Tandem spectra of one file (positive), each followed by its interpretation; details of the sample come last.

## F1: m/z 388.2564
85.032 <8>; 89.056 <9>; 133.081 <29>; 195.118 <8> [C15H15+ loss of CH23NO9]; 207.111 <9>; 207.145 <22>; 255.123 <10>; 266.058 <8>; 273.041 <8>; 351.144 <9>; 371.173 <16>; 371.232 <100> [C16H35O9+ loss of NH3]; 372.230 <17>; 388.252 <38> [precursor]
ID: Tentative composition C16H38NO9+. The call may need more than this one scan. RT = 2.4 min

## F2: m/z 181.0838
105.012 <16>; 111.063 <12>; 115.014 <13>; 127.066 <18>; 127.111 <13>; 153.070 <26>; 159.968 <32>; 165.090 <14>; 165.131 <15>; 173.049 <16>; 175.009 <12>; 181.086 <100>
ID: Tentative composition C10H13O3+. This scan alone may not settle the call. RT = 2.8 min

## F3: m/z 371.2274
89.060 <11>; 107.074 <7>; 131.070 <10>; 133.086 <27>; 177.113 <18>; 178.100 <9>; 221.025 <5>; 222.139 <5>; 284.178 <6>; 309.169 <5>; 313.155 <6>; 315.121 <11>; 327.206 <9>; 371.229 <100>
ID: Tentative composition C16H35O9+. RT = 2.4 min

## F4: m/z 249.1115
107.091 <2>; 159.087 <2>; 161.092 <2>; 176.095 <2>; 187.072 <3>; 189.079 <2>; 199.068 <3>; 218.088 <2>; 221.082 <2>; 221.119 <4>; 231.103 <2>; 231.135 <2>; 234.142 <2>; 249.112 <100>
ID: Tentative composition C14H17O4+. RT = 2.7 min

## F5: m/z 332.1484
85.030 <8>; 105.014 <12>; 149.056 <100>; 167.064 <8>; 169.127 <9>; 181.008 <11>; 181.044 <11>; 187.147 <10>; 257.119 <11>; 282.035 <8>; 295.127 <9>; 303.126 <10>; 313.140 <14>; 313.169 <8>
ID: Tentative composition C18H22NO5+. Much of the strong signal is not assigned to this ion. RT = 2.7 min

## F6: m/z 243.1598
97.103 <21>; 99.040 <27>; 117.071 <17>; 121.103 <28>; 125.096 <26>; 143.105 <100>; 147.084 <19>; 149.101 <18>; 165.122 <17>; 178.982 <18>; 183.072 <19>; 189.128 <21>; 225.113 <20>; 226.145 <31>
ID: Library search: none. No formula scored well. Precursor loses 3 H2O to 189.128, C6H10O4 to 97.103. By mass alone: 97.103 C7H13+. RT = 2.9 min

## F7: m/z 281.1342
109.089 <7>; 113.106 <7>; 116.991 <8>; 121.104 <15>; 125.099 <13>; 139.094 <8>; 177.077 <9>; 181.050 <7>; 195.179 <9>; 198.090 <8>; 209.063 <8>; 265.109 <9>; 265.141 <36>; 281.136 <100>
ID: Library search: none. No formula scored well. By mass alone: 113.106 C6H13N2+. RT = 2.5 min

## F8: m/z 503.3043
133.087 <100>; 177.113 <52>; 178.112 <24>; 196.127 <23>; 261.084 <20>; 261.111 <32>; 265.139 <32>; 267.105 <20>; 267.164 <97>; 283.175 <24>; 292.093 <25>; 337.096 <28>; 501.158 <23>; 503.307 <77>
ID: Tentative composition C22H47O12+. This scan alone may not settle the call. Much of the strong signal is not assigned to this ion. RT = 2.8 min

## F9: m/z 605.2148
181.046 <12> [C7H10NaO4+]; 261.109 <33>; 263.062 <11> [C6H15O11+]; 265.101 <13>; 291.117 <12>; 292.121 <12>; 293.156 <13> [C20H21O2+]; 337.092 <20>; 338.081 <16>; 365.136 <100> [C20H22NaO5+]; 423.053 <12>; 445.155 <15>; 445.175 <16> [C20H29O11+ loss of C8H9NaO2]; 605.218 <36> [precursor]
ID: Tentatively Lyoniresinol 9'-glucoside, COc1cc(C2c3c(cc(OC)c(O)c3OC)CC(CO)C2COC2OC(CO)C(O)C(O)C2O)cc(OC)c1O or a related isomer (C28H38O13, [M+Na]+). This scan alone may not settle the call. RT = 2.7 min.
Structure candidates for C28H38O13 [M+Na]+, most likely first: Lyoniresinol 9'-glucoside, COc1cc(C2c3c(cc(OC)c(O)c3OC)CC(CO)C2COC2OC(CO)C(O)C(O)C2O)cc(OC)c1O: 0.52 | something else: 0.48

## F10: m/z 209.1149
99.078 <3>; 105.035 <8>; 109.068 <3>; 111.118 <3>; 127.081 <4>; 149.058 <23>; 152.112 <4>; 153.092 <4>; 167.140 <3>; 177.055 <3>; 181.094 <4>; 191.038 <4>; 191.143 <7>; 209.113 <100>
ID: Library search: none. No formula scored well. By mass alone: 111.118 C8H15+. RT = 2.7 min

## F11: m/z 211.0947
105.033 <16> [C7H5O+ loss of C4H10O3]; 106.019 <5>; 123.080 <7> [C8H11O+ loss of C3H4O3]; 126.067 <5>; 149.002 <5>; 149.024 <11> [C8H5O3+ loss of C3H10O]; 149.062 <100> [C9H9O2+ loss of C2H6O2]; 163.040 <6> [C9H7O3+ loss of C2H8O]; 178.093 <5>; 179.060 <5>; 183.102 <5> [C10H15O3+ loss of CO]; 193.106 <12>; 193.124 <18>; 194.088 <6>
ID: Tentative composition C11H15O4+. RT = 2.8 min.
Structure candidates for C11H14O4 [M+H]+, most likely first: 2-(2-Hydroxyethoxy)ethyl benzoate, O=C(OCCOCCO)c1ccccc1: 0.38 | something else: 0.62

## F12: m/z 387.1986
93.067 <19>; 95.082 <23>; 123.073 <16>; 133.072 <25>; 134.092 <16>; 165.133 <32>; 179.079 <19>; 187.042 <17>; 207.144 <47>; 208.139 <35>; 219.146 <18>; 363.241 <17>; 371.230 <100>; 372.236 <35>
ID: Tentative composition C19H31O8+. This scan alone may not settle the call. Much of the strong signal is not assigned to this ion. RT = 2.4 min

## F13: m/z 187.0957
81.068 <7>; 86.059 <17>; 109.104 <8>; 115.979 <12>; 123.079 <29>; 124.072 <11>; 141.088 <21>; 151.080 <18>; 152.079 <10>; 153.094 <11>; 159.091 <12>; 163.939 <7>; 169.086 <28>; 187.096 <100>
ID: Ion C9H15O4+, likely [M+H]+ of C9H14O4; structure open. RT = 2.4 min

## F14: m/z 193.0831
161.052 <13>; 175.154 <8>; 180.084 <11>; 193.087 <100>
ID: Tentative composition C11H13O3+. This scan alone may not settle the call. RT = 2.4 min

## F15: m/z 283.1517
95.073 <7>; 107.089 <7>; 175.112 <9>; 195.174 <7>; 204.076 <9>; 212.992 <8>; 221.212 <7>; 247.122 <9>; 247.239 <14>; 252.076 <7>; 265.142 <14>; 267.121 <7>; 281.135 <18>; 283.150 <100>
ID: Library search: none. No formula scored well. Precursor loses H2O to 265.142. RT = 2.6 min

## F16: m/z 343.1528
105.035 <27> [C7H5O+]; 109.030 <5> [C6H5O2+]; 163.076 <100> [C10H11O2+ loss of C10H12O3]; 164.075 <17>; 181.048 <17> [C9H9O4+ loss of C11H14O]; 182.050 <6>; 182.094 <5>; 239.049 <6>; 260.080 <5>; 281.144 <5>; 323.195 <5>; 325.082 <7>; 325.169 <6>; 341.163 <7>
ID: Tentatively Di(propylene glycol) dibenzoate, CC(COCC(C)OC(=O)c1ccccc1)OC(=O)c1ccccc1 (C20H22O5, [M+H]+). RT = 2.6 min.
Structure candidates for C20H22O5 [M+H]+, most likely first: Di(propylene glycol) dibenzoate, CC(COCC(C)OC(=O)c1ccccc1)OC(=O)c1ccccc1: 0.56 | 2-(2-benzoyloxypropoxy)propyl benzoate, CC(COC(=O)c1ccccc1)OCC(C)OC(=O)c1ccccc1: 0.08 | 3-(3-benzoyloxypropoxy)propyl benzoate, O=C(OCCCOCCCOC(=O)c1ccccc1)c1ccccc1: 0.06 | something else: 0.30

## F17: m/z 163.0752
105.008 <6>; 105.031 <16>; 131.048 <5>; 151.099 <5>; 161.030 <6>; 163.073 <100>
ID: Ion formula C10H11O2+; adduct and structure open. This scan alone may not settle the call. RT = 2.7 min

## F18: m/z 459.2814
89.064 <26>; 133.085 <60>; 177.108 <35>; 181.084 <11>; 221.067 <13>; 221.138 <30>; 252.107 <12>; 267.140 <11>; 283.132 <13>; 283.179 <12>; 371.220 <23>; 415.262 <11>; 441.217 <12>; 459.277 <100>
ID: Ion formula C20H43O11+; adduct and structure open. This scan alone may not settle the call. RT = 2.7 min

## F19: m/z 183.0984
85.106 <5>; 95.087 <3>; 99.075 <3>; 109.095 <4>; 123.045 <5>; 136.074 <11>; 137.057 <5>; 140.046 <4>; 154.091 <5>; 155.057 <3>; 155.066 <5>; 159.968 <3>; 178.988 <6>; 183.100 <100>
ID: Tentative composition C8H16NaO3+. This ion alone may not settle the call. RT = 2.7 min

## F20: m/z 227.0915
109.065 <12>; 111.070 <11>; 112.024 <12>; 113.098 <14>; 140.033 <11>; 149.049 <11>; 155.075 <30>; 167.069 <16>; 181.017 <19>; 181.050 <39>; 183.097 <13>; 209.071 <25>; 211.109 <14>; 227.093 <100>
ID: Ion formula C11H15O5+; adduct and structure open. This scan alone may not settle the call. RT = 2.4 min

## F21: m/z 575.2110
233.078 <14> [C11H14NaO4+]; 249.095 <5>; 261.106 <23>; 262.116 <5>; 265.128 <5> [C11H21O7+]; 311.050 <5>; 323.141 <5> [C24H19O+]; 337.060 <9>; 337.106 <45> [C18H18NaO5+]; 338.105 <9>; 365.137 <52> [C20H22NaO5+]; 366.142 <5>; 387.118 <5>; 575.211 <100> [precursor]
ID: Tentative composition C27H36NaO12+. This scan alone may not settle the call. RT = 2.9 min

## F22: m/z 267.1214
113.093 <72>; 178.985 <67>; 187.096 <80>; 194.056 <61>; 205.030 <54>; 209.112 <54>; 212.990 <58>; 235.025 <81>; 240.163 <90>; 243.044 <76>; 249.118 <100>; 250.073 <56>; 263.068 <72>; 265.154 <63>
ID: Tentative composition C14H19O5+. This scan alone may not settle the call. RT = 2.4 min

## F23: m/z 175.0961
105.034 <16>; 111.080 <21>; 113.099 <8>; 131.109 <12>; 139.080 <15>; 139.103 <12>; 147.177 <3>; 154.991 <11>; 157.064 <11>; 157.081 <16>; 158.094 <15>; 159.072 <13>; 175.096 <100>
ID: Ion formula C8H15O4+; adduct and structure open. This scan alone may not settle the call. RT = 2.6 min

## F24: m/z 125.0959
97.061 <16>; 97.101 <47> [C7H13+ loss of CO]; 102.975 <16>; 107.094 <20>; 108.093 <8>; 125.097 <100> [precursor]
ID: Tentative composition C8H13O+. RT = 2.7 min.
Structure candidates, most likely first: ethyl 3-hexenoate, CCC=CCC(=O)OCC as [M+H-H2O]+: 0.25 | octa-5,6-dienal, CC=C=CCCCC=O as [M+H]+: 0.03 | something else: 0.72

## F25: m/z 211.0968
95.051 <17>; 99.043 <18> [C5H7O2+ loss of C6H8O2]; 105.013 <10>; 105.032 <13> [C7H5O+ loss of C4H10O3]; 109.062 <7>; 110.064 <8>; 124.036 <10>; 133.101 <8> [C10H13+ loss of CH2O4]; 149.059 <100> [C9H9O2+ loss of C2H6O2]; 150.036 <7>; 150.057 <9>; 153.095 <9>; 169.124 <10>; 193.127 <15>
ID: Tentatively 2-(2-Hydroxyethoxy)ethyl benzoate, O=C(OCCOCCO)c1ccccc1 (C11H14O4, [M+H]+). Likely class: Benzene and substituted derivatives. This scan alone may not settle the call. RT = 2.4 min.
Structure candidates for C11H14O4 [M+H]+, most likely first: 2-(2-Hydroxyethoxy)ethyl benzoate, O=C(OCCOCCO)c1ccccc1: 0.51 | something else: 0.49

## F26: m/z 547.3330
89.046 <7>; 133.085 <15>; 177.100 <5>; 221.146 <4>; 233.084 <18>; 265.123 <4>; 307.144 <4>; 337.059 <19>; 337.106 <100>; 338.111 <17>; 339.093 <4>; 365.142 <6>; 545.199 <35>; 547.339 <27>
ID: Tentative composition C24H51O13+. This scan alone may not settle the call. Much of the strong signal is not assigned to this ion. RT = 2.9 min

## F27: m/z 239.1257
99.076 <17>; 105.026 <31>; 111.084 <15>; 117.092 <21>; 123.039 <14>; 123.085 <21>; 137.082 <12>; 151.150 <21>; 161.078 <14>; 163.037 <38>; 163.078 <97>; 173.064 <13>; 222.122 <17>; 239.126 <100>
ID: Ion formula C13H19O4+; adduct and structure open. This scan alone may not settle the call. Much of the strong signal is not assigned to this ion. RT = 2.7 min

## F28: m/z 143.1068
83.083 <10>; 84.959 <5>; 97.100 <48> [C7H13+ loss of CH2O2]; 98.105 <5>; 99.075 <6>; 101.018 <6>; 107.081 <16>; 124.938 <5>; 125.071 <11>; 125.096 <96> [C8H13O+ loss of H2O]; 126.101 <4>; 143.107 <100> [precursor]
ID: Ion C8H15O2+, likely [M+H]+ of C8H14O2; structure open. This scan alone may not settle the call. RT = 2.7 min.
Structure candidates for C8H14O2 [M+H]+, most likely first: gamma-Octanolactone, CCCCC1CCC(=O)O1: 0.09 | 3,6-Octanedione, CCC(=O)CCC(=O)CC: 0.04 | 6-methylheptane-2,5-dione, CC(=O)CCC(=O)C(C)C: 0.03 | 3-methylheptane-2,6-dione, CC(=O)CCC(C)C(C)=O: 0.03 | 2,5-Octanedione, CCCC(=O)CCC(C)=O: 0.03 | something else: 0.78

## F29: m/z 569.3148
225.110 <6>; 233.047 <4> [C12H9O5+]; 237.117 <5>; 249.056 <4>; 249.112 <30>; 250.120 <5>; 267.076 <6>; 267.127 <11>; 315.121 <4>; 323.154 <5>; 325.186 <4> [C14H29O8+]; 337.113 <10> [C11H22NaO10+]; 338.106 <4>; 569.315 <100> [precursor]
ID: Tentatively dodecaethylene glycol, OCCOCCOCCOCCOCCOCCOCCOCCOCCOCCOCCOCCO (C24H50O13, [M+Na]+). Likely class: Organooxygen compounds. This ion alone may not settle the call. RT = 2.9 min

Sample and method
Source: Homo sapiens
Mass spectrometer: maXis
Clinical group: deceased
Material: skin swab
Method: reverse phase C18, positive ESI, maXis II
Extract: 80% methanol
Treatment: decomposition of donor body outdoors
Data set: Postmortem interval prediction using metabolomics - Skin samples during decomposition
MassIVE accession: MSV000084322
